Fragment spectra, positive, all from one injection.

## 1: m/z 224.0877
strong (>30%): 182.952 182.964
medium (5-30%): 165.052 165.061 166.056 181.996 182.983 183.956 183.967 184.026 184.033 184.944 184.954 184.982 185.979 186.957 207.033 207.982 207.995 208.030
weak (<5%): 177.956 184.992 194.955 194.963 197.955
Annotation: Reads as inorganic or metal-containing ion. A better scan would help confirm this. Estimated probability 0.72. Eluted at 0.6 min.

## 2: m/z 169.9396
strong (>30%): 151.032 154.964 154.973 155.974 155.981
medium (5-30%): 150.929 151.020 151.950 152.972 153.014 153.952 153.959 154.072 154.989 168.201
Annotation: Reads as inorganic or metal-containing ion. Estimated probability 0.65. Eluted at 1.3 min.

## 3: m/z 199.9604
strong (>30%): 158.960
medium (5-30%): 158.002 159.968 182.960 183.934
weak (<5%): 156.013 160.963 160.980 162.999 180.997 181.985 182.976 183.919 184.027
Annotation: Reads as inorganic or metal-containing ion. Estimated probability 0.80. Eluted at 1.4 min.

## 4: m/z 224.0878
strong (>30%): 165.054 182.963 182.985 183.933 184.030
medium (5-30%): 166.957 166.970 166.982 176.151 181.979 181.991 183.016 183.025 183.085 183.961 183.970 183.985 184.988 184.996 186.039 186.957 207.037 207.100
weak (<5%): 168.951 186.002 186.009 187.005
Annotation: Reads as inorganic or metal-containing ion. Estimated probability 0.80. Eluted at 2.8 min.

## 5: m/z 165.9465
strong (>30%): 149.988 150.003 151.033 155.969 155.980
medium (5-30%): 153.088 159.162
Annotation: Reads as inorganic or metal-containing ion. A better scan would help confirm this. Estimated probability 0.65. Eluted at 3.0 min.

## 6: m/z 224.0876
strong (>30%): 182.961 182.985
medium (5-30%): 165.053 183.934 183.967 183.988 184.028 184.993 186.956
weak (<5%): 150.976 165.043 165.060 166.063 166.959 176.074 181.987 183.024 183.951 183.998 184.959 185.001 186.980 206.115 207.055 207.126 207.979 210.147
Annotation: Reads as inorganic or metal-containing ion. Estimated probability 0.80. Eluted at 4.4 min.

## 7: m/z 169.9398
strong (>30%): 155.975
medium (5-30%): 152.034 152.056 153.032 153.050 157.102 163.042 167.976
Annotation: Reads as inorganic or metal-containing ion. A better scan would help confirm this. Estimated probability 0.77. Eluted at 5.2 min.

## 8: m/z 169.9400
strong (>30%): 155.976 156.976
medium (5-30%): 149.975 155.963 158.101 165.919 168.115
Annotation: Reads as inorganic or metal-containing ion. A better scan would help confirm this. Estimated probability 0.78. Eluted at 6.7 min.

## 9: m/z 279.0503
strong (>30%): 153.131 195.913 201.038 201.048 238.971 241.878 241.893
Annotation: Reads as inorganic or metal-containing ion. A better scan would help confirm this. Estimated probability 0.73. Eluted at 6.7 min.

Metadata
Run details: run type: blank; method: UPLC-QTOF DDA MS/MS, 1 uL injection
Project: Zostera 171106 CDWpeak 150-1200mz
MassIVE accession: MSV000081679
